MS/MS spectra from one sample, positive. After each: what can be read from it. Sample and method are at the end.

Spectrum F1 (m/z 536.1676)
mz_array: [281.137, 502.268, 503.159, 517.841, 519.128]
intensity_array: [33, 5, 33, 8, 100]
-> Likely siloxane background ion. A better scan would help confirm this. Retention time: 1.4 min.

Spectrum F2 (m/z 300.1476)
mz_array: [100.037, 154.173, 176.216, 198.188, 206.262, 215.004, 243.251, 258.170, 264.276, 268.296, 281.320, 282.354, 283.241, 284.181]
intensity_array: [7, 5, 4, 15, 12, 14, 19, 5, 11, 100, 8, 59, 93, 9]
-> Tentative composition C14H23ClN3O2+. A better scan would help confirm this. Some main peaks are unassigned, so the spectrum may be mixed. Retention time: 1.8 min.

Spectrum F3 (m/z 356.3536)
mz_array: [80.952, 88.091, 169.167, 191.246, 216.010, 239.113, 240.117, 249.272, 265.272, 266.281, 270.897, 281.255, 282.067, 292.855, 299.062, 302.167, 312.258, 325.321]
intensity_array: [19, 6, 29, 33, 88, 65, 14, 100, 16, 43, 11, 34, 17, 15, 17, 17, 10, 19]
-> Tentative composition C22H46NO2+. Some main peaks are unassigned, so the spectrum may be mixed. Retention time: 1.6 min.

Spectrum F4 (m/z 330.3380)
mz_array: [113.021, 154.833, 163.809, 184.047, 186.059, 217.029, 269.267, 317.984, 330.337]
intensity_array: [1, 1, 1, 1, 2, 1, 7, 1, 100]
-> Tentative composition C20H44NO2+. Retention time: 1.7 min.

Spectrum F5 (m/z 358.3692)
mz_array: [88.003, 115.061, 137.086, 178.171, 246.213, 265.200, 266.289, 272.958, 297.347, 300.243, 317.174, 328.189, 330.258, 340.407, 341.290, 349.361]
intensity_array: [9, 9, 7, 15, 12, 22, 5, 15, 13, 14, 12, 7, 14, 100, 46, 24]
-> Tentative composition C22H48NO2+. Some main peaks are unassigned, so the spectrum may be mixed. Retention time: 1.4 min.

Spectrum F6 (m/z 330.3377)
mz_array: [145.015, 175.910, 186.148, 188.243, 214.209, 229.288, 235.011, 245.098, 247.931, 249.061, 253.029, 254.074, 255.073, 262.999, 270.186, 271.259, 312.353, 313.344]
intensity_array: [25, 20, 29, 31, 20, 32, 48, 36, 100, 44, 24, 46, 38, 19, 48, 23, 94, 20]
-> Tentative composition C20H44NO2+. Some main peaks are unassigned, so the spectrum may be mixed. Retention time: 1.9 min.

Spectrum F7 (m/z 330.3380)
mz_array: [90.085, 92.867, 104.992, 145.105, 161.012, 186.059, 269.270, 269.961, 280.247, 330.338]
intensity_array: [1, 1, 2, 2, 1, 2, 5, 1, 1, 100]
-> Tentative composition C20H44NO2+. Retention time: 1.3 min.

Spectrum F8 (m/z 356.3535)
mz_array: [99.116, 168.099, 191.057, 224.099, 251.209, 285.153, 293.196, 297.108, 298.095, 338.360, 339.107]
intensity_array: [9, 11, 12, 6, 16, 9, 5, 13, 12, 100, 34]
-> Tentative composition C22H46NO2+. Some main peaks are unassigned, so the spectrum may be mixed. Retention time: 1.8 min.

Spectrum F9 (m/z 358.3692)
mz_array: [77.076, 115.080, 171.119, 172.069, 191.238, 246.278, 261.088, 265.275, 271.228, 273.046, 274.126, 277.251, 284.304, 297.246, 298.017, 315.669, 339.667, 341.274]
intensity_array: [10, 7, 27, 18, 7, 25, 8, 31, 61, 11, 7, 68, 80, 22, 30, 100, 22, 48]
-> The ion is C22H48NO2+. A better scan would help confirm this. Some main peaks are unassigned, so the spectrum may be mixed. Retention time: 1.6 min.

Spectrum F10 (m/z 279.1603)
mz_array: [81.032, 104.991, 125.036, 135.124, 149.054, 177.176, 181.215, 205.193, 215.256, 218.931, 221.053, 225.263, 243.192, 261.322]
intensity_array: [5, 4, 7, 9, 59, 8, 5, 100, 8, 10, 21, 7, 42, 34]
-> Tentative composition C16H23O4+. A better scan would help confirm this. Some main peaks are unassigned, so the spectrum may be mixed. Retention time: 1.2 min.

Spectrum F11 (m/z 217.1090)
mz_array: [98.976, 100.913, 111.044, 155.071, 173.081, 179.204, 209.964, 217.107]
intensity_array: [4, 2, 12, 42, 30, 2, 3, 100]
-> Fragments with one fitting formula: 155.071 C8H11O3+, 111.044 C6H7O2+. Retention time: 1.7 min.

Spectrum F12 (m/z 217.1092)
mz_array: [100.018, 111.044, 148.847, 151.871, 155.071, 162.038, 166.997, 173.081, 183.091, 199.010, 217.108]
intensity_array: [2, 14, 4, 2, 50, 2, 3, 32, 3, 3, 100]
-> Fragments with one fitting formula: 173.081 C8H13O4+, 155.071 C8H11O3+. Retention time: 1.5 min.

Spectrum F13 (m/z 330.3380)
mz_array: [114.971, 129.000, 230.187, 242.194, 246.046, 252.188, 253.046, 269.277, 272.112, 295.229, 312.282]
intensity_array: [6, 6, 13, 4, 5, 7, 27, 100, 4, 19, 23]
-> The ion is C20H44NO2+. A better scan would help confirm this. Some main peaks are unassigned, so the spectrum may be mixed. Retention time: 1.7 min.

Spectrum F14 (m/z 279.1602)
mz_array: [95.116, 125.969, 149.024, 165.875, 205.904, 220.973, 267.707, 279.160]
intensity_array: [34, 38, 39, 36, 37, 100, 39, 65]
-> Tentative composition C16H23O4+. A better scan would help confirm this. Retention time: 1.8 min.

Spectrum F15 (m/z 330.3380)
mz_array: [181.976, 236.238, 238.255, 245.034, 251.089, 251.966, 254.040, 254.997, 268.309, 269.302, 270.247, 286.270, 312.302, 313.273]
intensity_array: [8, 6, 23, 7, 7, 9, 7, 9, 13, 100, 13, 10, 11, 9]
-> Tentative composition C20H44NO2+. Some main peaks are unassigned, so the spectrum may be mixed. Retention time: 1.3 min.

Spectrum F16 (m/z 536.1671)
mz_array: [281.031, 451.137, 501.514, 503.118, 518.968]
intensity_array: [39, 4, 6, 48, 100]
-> Likely siloxane background ion. A better scan would help confirm this. Retention time: 1.6 min.

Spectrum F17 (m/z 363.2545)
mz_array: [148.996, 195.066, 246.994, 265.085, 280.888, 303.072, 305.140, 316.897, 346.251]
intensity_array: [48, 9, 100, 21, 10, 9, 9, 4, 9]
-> Tentative composition C22H35O4+. A better scan would help confirm this. Some main peaks are unassigned, so the spectrum may be mixed. Retention time: 1.8 min.

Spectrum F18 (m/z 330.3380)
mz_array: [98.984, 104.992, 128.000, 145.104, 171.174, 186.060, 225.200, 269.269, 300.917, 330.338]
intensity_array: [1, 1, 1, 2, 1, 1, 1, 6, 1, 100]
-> Tentative composition C20H44NO2+. Retention time: 1.5 min.

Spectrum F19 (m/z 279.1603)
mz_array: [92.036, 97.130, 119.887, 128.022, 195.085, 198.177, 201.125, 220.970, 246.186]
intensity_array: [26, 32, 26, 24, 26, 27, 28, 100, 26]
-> Tentative composition C16H23O4+. A better scan would help confirm this. Retention time: 1.2 min.

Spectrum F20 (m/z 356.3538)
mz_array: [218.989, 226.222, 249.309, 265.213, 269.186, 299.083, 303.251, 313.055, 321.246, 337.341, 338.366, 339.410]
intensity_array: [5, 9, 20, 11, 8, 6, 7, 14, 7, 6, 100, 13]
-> Tentative composition C22H46NO2+. A better scan would help confirm this. Some main peaks are unassigned, so the spectrum may be mixed. Retention time: 1.3 min.

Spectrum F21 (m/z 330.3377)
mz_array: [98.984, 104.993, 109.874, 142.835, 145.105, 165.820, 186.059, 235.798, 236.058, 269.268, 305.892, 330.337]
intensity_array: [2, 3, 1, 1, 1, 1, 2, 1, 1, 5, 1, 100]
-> Tentative composition C20H44NO2+. Retention time: 1.8 min.

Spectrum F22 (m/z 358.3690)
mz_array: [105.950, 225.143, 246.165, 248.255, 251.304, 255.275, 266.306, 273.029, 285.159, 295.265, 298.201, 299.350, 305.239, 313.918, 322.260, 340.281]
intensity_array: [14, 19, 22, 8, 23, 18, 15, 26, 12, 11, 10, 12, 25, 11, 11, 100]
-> Tentative composition C22H48NO2+. Some main peaks are unassigned, so the spectrum may be mixed. Retention time: 1.9 min.

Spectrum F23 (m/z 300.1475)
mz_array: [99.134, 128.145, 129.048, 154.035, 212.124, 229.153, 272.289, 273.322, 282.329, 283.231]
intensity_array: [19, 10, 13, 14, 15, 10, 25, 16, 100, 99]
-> Tentative composition C14H23ClN3O2+. A better scan would help confirm this. Some main peaks are unassigned, so the spectrum may be mixed. Retention time: 1.4 min.

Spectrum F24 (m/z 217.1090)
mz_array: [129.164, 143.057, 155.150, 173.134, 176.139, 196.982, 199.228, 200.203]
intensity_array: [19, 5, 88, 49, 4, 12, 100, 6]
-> Unassigned. Retention time: 1.9 min.

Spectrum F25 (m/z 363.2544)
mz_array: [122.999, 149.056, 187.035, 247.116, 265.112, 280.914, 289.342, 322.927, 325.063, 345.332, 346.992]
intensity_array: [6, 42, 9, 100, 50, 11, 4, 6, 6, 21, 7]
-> The ion is C22H35O4+. A better scan would help confirm this. Some main peaks are unassigned, so the spectrum may be mixed. Retention time: 1.4 min.

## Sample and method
Source: Homo sapiens
Instrument: LTQ Orbitrap Velos
Strain: HEK293T
Time: 48 h
Material: cells
Treatment: viral protein orf9c plasmid
Title: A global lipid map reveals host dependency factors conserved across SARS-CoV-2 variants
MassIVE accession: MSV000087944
